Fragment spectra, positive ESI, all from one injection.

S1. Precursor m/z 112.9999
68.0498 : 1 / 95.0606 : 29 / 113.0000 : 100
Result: Best ion formula, uncertain: CH6O4P+. Possibly formed in the source. Eluted at 1.4 min.

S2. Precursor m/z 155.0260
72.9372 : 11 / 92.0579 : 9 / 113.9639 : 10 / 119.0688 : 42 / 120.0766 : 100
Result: Best ion formula, uncertain: C8H8ClO+. Possibly formed in the source. Much of the strong signal is not assigned to this ion. Eluted at 6.8 min.

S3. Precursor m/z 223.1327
67.0747 : 3 / 139.0755 : 3 (C8H11O2+ (loss of C5H8O)) / 167.0707 : 24 (C9H11O3+ (loss of C4H8)) / 168.0781 : 43 (C9H12O3+•) / 173.0401 : 3 / 213.2664 : 3 / 223.1330 : 100 (C13H19O3+ (precursor))
Result: C13H19O3+; most likely C13H18O3 as [M+H]+. No structure assigned. Class: Pyrans. (p = 0.90). Eluted at 17.4 min.

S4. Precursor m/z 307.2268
55.0547 : 34 (C4H7+) / 67.0545 : 26 (C5H7+) / 79.0544 : 48 (C6H7+) / 81.0699 : 22 (C6H9+) / 83.0493 : 14 (C5H7O+) / 91.0543 : 20 (C7H7+) / 93.0700 : 20 (C7H9+) / 95.0858 : 13 (C7H11+) / 97.1013 : 11 (C7H13+) / 105.0700 : 19 (C8H9+)
107.0492 : 16 (C7H7O+) / 107.0857 : 38 (C8H11+) / 119.0856 : 11 (C9H11+) / 125.0962 : 28 (C8H13O+) / 149.0964 : 27 (C10H13O+) / 153.0912 : 14 (C9H13O2+) / 203.1280 : 63 / 209.1538 : 13 (C13H21O2+ (loss of C6H10O)) / 219.1741 : 24 (C15H23O+ (loss of C4H8O2)) / 257.1898 : 16 (C18H25O+ (loss of CH6O2))
275.2008 : 100 (C18H27O2+ (loss of CH4O)) / 307.2264 : 18 (C19H31O3+ (precursor))
Result: A weak lead: FA 18:4;O methyl ester, C19H30O3, [M+H]+. (p = 0.50). Eluted at 19.0 min.

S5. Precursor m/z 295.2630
55.0547 : 43 (C4H7+) / 57.0702 : 15 (C4H9+) / 67.0546 : 37 (C5H7+) / 69.0701 : 45 (C5H9+) / 79.0543 : 14 (C6H7+) / 81.0701 : 37 (C6H9+) / 83.0858 : 28 (C6H11+) / 91.0545 : 14 (C7H7+) / 93.0700 : 16 (C7H9+) / 95.0857 : 42 (C7H11+)
97.1015 : 21 (C7H13+) / 105.0701 : 7 (C8H9+) / 107.0856 : 14 (C8H11+) / 109.1013 : 16 (C8H13+) / 119.0855 : 15 (C9H11+) / 121.1013 : 10 (C9H13+) / 133.1010 : 6 (C10H13+) / 161.1326 : 7 (C12H17+) / 175.1487 : 6 / 245.2268 : 73 (C18H29+ (loss of CH6O2))
263.2372 : 100 (C18H31O+ (loss of CH4O)) / 295.2640 : 30 (C19H35O2+ (precursor))
Result: A weak lead: FA 18:1;O methyl ester, C19H36O3, [M+H-H2O]+. (p = 0.65). Eluted at 21.9 min.

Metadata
Organism: Camellia sinensis
Acquired on: Thermo Q-Exactive Focus
Preparation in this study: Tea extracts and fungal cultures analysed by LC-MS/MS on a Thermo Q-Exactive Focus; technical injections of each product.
Factory: Yunnan Menghai Tea Factory
Time: 2 years storage
Material: dark tea leaves
Treatment: Pu-erh tea
Data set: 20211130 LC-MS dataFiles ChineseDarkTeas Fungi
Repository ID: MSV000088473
